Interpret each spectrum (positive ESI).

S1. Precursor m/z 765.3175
strong (>30%): 557.2239 395.1703 [C20H27O8+] 377.1575 [C20H25O7+] 233.1174 [C14H17O3+] 215.1055 [C14H15O2+]
medium (5-30%): 661.2701 [C30H45O16+ (loss of C4H8O3)] 559.2347 [C26H39O13+] 558.2281 539.2144 521.2002 503.1905 499.2166 [C24H35O11+] 419.1699 [C22H27O8+] 413.1859 [C31H25O+] 396.1736 359.1543 [C13H27O11+] 349.1611 293.1400 [C16H21O5+] 287.1125 [C13H19O7+] 273.1163 [C9H21O9+] 269.1354 269.1053 251.1273 [C14H19O4+] 234.1119 211.1080 205.1241 191.1093 187.1124 [C13H15O+] 175.0754 [C11H11O2+] 173.0962 [C12H13O+] 163.1107 [C11H15O+] 159.1191 145.1022 [C11H13+] 143.0670 127.0426 125.0603 [C7H9O2+]
What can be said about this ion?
Tentative composition C34H53O19+. Elutes at 218 s.

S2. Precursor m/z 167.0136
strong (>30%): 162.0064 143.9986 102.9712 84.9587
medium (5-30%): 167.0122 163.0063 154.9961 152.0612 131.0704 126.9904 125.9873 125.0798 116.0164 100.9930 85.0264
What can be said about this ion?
Reads as manganese adduct ion (MnC6H10NO+). Elutes at 225 s.

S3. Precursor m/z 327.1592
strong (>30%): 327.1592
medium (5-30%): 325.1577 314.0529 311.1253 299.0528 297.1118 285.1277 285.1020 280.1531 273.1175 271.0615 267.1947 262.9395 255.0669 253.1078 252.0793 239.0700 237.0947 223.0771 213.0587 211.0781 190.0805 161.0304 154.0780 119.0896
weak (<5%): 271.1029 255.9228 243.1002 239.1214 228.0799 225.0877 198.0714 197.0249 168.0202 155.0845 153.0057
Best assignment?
Tentative composition C20H23O4+. Elutes at 227 s.

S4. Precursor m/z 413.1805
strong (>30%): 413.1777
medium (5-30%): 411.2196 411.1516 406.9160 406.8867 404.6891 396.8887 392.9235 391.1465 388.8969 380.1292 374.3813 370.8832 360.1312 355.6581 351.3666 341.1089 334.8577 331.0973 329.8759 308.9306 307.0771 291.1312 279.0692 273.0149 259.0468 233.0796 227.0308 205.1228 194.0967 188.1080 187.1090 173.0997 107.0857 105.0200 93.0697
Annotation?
Tentative composition C20H29O9+. This scan alone may not settle the call. Elutes at 229 s.

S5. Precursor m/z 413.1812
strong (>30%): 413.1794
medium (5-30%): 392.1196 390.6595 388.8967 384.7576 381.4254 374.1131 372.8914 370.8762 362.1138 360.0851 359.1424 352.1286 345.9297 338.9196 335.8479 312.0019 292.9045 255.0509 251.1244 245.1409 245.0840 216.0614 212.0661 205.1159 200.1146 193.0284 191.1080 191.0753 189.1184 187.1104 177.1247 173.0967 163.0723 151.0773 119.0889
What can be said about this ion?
Tentative composition C20H29O9+. This scan alone may not settle the call. Much of the strong signal is not assigned to this ion. Elutes at 231 s.

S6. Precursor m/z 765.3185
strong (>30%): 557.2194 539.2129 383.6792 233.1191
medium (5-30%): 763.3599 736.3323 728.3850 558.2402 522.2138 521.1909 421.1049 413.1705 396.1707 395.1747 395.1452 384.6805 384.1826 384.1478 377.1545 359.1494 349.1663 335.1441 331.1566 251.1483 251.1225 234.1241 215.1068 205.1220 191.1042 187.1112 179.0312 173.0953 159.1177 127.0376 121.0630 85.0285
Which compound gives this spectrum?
By mass alone: 159.1177 C12H15+, 85.0285 C4H5O2+. Elutes at 233 s.

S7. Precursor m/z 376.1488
strong (>30%): 376.1503 [precursor]
medium (5-30%): 170.0607 [C11H8NO+] 130.0649 [C9H8N+]
weak (<5%): 368.1826 367.1639 362.1511 339.1353 337.1490 334.8826 327.1369 325.1145 324.1222 312.1203 302.0763 [C14H12N3O5+ (loss of C4H10O)] 290.0919 286.1024 [C11H16N3O6+ (loss of C7H6)] 284.0904 [C16H14NO4+ (loss of C2H8N2O2)] 279.0637 [C17H11O4+ (loss of CH11N3O2)] 264.1133 263.0786 261.0903 243.0548 240.0830 207.0470 199.0853 [C12H11N2O+ (loss of C6H11NO5)] 159.0168 153.0399 [C4H9O6+] 131.0684
What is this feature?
C18H22N3O6+; most likely C18H21N3O6 as [M+H]+. No structure assigned. This scan alone may not settle the call. Elutes at 236 s.
Possible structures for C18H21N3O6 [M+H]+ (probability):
- CC(NC(=O)CCC(NC(=O)Cc1c[nH]c2ccccc12)C(=O)O)C(=O)O (in silico) (0.08)
- CCOC(=O)C(NC(=O)C(Cc1c[nH]c2ccccc12)=NO)C(=O)OCC (0.03)
- other (0.89)

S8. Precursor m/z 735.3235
strong (>30%): 735.3232 [precursor]
medium (5-30%): 732.8147 732.3168 707.3250 [C36H44N8NaO6+ (loss of CO)] 376.1491
weak (<5%): 733.3577 733.3075 731.7072 717.3160 [C37H42N8NaO6+ (loss of H2O)] 715.3475 714.3321 709.3267 708.3367 707.2545 650.2996 637.2924 636.2901 578.2654 560.2574 540.2264 455.2100 435.1474 384.1744 383.6821 377.3103 377.1657 374.6741 374.1688 362.1433 333.1417 327.1351 265.1403 255.0186 242.1273 170.0615 130.0666
Best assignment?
[M+Na]+ of C37H44N8O7; a weak lead is Citrusin II, CC1NC(=O)C2CCCN2C(=O)CNC(=O)CNC(=O)C(Cc2c[nH]c3ccccc23)NC(=O)C(Cc2ccccc2)NC(=O)C2CCCN2C1=O or something close to it. This scan alone may not settle the call. Elutes at 236 s.

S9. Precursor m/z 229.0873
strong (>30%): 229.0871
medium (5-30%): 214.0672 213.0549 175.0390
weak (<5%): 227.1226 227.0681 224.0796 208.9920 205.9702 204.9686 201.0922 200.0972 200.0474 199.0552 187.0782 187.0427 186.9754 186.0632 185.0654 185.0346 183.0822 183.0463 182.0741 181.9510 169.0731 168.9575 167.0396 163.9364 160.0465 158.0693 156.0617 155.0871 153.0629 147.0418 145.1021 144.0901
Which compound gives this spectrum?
Tentative composition C14H13O3+. Elutes at 237 s.

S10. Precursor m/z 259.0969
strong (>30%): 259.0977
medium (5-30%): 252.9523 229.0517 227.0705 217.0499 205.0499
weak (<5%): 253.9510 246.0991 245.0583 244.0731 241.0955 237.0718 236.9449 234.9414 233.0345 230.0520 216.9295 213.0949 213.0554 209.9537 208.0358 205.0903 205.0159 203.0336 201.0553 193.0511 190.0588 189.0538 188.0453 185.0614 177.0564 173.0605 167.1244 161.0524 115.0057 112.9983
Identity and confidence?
Composition C15H15O4+; not identified further. Elutes at 239 s.

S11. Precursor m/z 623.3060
strong (>30%): 459.2735 [C27H39O6+ (loss of C5H8O6)] 441.2649 423.2581 [C20H39O9+]
medium (5-30%): 581.2913 [C30H45O11+ (loss of C2H2O)] 521.2768 [C28H41O9+ (loss of C4H6O3)] 519.3102 461.2847 460.2750 452.1827 442.2792 429.2633 [C26H37O5+ (loss of C6H10O7)] 413.2701 [C26H37O4+] 399.2513 [C25H35O4+] 395.2461 382.2458 381.2440 [C25H33O3+] 373.2514 357.2070 [C22H29O4+] 287.2024 [C19H27O2+] 274.1862 271.1645 238.1722 225.1639 [C17H21+] 215.1071 [C14H15O2+] 209.1332 [C16H17+] 199.1498 197.1311 [C15H17+] 189.0902 [C12H13O2+] 187.1478 [C14H19+] 185.1361 181.1238 167.0833 159.1190 157.1025 147.1150 123.0791 [C8H11O+]
Annotation?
Tentative composition C32H47O12+. Elutes at 239 s.

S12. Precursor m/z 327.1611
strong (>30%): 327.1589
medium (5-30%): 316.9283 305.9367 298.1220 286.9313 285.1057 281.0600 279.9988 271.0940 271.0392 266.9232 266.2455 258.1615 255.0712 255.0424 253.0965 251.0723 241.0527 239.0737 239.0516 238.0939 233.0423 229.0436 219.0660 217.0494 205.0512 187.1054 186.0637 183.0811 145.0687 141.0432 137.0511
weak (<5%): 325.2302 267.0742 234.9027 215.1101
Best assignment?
Tentative composition C20H23O4+. This scan alone may not settle the call. Elutes at 239 s.

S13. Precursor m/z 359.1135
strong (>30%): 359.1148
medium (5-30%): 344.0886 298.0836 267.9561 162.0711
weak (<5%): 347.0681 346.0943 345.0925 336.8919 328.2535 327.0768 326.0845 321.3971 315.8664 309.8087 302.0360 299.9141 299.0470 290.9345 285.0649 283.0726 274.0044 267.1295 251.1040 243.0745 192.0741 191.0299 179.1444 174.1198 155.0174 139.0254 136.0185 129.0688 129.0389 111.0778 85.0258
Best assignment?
Composition C19H19O7+; not identified further. This scan alone may not settle the call. Elutes at 244 s.

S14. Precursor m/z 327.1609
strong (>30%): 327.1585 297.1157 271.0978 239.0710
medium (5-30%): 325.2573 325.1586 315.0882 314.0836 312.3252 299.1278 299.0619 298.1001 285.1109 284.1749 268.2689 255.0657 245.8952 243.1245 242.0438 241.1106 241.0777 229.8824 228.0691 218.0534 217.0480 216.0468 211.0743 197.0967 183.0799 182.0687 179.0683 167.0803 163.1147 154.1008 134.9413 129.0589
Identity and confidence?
Composition C20H23O4+; not identified further. This scan alone may not settle the call. Much of the strong signal is not assigned to this ion. Elutes at 249 s.

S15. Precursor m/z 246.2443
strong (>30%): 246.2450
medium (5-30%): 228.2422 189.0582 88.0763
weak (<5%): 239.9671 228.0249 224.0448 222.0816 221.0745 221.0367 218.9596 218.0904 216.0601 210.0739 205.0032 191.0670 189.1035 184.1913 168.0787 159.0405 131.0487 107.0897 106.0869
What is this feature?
By mass alone: 106.0869 C4H12NO2+, 88.0763 C4H10NO+. Elutes at 251 s.

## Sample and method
Organism or sample type: Citrus sinensis
Instrument: maXis 4G
Preparation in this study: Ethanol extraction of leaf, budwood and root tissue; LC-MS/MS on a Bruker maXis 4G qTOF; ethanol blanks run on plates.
Genotype: rootstock Swingle
Extract: ethanol
Strain: Hamlin scion
Disease rating: 3
Setting: orchard grove
Material: Leaf
Project: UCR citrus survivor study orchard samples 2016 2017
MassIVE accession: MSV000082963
